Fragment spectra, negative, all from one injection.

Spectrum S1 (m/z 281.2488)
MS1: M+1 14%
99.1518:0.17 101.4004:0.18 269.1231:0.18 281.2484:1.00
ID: The ion is C18H33O2-. This scan alone may not settle the call. Retention time: 13.9 min. Energy setting: 77.

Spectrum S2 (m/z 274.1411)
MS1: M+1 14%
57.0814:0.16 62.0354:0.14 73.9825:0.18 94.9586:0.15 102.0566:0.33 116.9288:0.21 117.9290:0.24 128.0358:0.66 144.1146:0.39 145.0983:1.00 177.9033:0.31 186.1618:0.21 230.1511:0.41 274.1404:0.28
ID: Tentatively lysylglutamic acid, NCCCCC(N)C(=O)NC(CCC(=O)O)C(=O)O or a related isomer (C11H21N3O5, [M-H]-). Class: Carboxylic acids and derivatives. Retention time: 13.9 min. Energy setting: 77.
Ranked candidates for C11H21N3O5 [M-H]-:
- lysylglutamic acid, NCCCCC(N)C(=O)NC(CCC(=O)O)C(=O)O, p=67%
- gamma-Glutamyllysine, NCCCCC(NC(=O)CCC(N)C(=O)O)C(=O)O, p=3%
- something else, p=30%
Peaks:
- m/z 102.0566 C4H8NO2-
- m/z 128.0358 C5H6NO3-
- m/z 144.1146 C6H14N3O-
- m/z 145.0983 C6H13N2O2-
- m/z 186.1618 C9H20N3O- loss of C2O4
- m/z 230.1511 C10H20N3O3- loss of CO2
- m/z 274.1404 precursor

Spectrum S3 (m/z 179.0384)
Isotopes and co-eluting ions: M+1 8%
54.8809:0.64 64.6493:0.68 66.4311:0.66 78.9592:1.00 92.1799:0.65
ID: Tentative composition C6H11O4S-. This scan alone may not settle the call. Much of the strong signal is not assigned to this ion. Retention time: 13.9 min. Energy setting: 77.

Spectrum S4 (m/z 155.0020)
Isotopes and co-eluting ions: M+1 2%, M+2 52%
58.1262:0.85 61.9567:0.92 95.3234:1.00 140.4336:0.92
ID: Tentative composition C3H7O5S-. This scan alone may not settle the call. Retention time: 13.9 min. Energy setting: 77.

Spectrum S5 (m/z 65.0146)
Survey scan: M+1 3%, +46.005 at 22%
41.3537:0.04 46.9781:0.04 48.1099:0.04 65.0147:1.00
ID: Tentative composition C3HN2-. This scan alone may not settle the call. Retention time: 13.9 min. Energy setting: 77.

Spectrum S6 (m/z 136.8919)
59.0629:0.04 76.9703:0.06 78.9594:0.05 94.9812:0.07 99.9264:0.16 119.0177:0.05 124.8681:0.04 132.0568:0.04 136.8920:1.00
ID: Likely inorganic or metal-containing ion. The spectrum may be mixed. Retention time: 13.9 min. Energy setting: 77.

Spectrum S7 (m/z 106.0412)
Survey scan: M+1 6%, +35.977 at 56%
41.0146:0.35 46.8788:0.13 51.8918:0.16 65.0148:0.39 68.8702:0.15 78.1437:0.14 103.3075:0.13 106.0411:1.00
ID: Likely formula C5H5N3 ([M-H]-, ion C5H4N3-). Retention time: 13.9 min. Energy setting: 77.
Peaks:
- m/z 65.0148 C3HN2- loss of C2H3N
- m/z 106.0411 precursor

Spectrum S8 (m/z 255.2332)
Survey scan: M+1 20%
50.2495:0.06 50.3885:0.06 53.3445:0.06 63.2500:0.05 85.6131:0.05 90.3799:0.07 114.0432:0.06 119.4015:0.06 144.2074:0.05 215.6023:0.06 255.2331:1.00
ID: The ion is C16H31O2-. This scan alone may not settle the call. Retention time: 13.9 min. Energy setting: 77.

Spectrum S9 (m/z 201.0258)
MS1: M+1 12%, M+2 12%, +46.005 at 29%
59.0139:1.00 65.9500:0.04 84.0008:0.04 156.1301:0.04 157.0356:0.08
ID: Ranked ion formulas (unconfirmed): C5H13O4S2- (54% of fragment height). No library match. Retention time: 13.9 min. Energy setting: 77.

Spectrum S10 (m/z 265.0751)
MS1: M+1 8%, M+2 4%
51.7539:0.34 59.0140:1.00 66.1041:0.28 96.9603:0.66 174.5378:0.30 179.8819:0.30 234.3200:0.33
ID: Tentative composition C10H17O6S-. Retention time: 13.9 min. Energy setting: 77.
Peaks:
- m/z 59.0140 C2H3O2-
- m/z 96.9603 HO4S-

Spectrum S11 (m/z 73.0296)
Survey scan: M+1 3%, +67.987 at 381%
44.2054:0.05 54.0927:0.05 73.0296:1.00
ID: The ion is C3H5O2-. This scan alone may not settle the call. Retention time: 13.9 min. Energy setting: 77.

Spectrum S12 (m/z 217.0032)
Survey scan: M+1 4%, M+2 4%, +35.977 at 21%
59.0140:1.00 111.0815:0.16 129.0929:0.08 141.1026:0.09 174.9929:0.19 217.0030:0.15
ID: Losses from the precursor: C2H2O to 174.9929. Ranked ion formulas (unconfirmed): C4H11O6P2- (60% of fragment height); C5H5N4O4S- (60% of fragment height). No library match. Retention time: 13.9 min. Energy setting: 77.

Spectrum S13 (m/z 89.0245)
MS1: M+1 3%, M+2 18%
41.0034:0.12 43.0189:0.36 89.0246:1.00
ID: The ion is C3H5O3-. Retention time: 13.9 min. Energy setting: 77.
Peaks:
- m/z 41.0034 C2HO- loss of CH4O2
- m/z 43.0189 C2H3O- loss of CH2O2
- m/z 89.0246 precursor

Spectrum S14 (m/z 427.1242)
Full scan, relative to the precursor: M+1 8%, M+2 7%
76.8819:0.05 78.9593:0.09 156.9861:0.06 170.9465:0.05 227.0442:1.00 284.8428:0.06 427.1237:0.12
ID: Ranked ion formulas (unconfirmed): C13H24N4O10P- (69% of fragment height). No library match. Retention time: 13.9 min. Energy setting: 77.

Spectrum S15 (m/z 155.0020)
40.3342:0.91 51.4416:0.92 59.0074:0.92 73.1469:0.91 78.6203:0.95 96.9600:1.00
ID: Tentative composition C3H7O5S-. This scan alone may not settle the call. Much of the strong signal is not assigned to this ion. Retention time: 13.9 min. Energy setting: 77.

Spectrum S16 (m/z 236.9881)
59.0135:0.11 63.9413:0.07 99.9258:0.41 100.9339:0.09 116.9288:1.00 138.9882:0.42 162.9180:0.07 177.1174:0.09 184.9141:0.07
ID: Likely inorganic or metal-containing ion. The spectrum may be mixed. Retention time: 14.0 min. Energy setting: 77.

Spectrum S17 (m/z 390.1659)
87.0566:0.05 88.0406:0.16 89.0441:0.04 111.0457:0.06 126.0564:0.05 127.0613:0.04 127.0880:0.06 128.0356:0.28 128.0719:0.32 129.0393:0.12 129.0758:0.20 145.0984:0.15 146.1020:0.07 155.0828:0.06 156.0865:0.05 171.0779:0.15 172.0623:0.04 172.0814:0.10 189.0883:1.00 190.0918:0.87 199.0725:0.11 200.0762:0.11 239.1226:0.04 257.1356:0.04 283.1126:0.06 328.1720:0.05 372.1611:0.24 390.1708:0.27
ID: No confident formula. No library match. The spectrum may be mixed. Retention time: 14.0 min. Energy setting: 77.

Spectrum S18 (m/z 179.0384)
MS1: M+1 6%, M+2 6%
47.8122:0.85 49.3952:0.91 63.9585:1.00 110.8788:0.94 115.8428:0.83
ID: Tentative composition C6H11O4S-. This scan alone may not settle the call. Much of the strong signal is not assigned to this ion. Retention time: 14.0 min. Energy setting: 77.

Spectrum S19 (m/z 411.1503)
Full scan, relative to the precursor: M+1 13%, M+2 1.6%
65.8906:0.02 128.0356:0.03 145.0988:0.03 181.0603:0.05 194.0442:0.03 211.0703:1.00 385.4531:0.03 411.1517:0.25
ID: Likely alanyl-gamma-glutamyl-meso-diaminopimelic acid, CC(N)C(=O)NC(CCC(=O)NC(CCCC(N)C(=O)O)C(=O)O)C(=O)O or a close isomer (C15H26N4O8, [M+Na-2H]-). Another ion of the same compound would help confirm this. Retention time: 14.0 min. Energy setting: 77.
Peaks:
- m/z 181.0603 C6H10N2NaO3-
- m/z 211.0703 C7H12N2NaO4-
- m/z 411.1517 precursor

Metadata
Species: Escherichia coli
Mass spectrometer: Thermo Orbitrap Exploris 240
Strain: clinical isolate
Time: 0 h
Treatment: untreated growth control
Material: bacterial cell pellet
Data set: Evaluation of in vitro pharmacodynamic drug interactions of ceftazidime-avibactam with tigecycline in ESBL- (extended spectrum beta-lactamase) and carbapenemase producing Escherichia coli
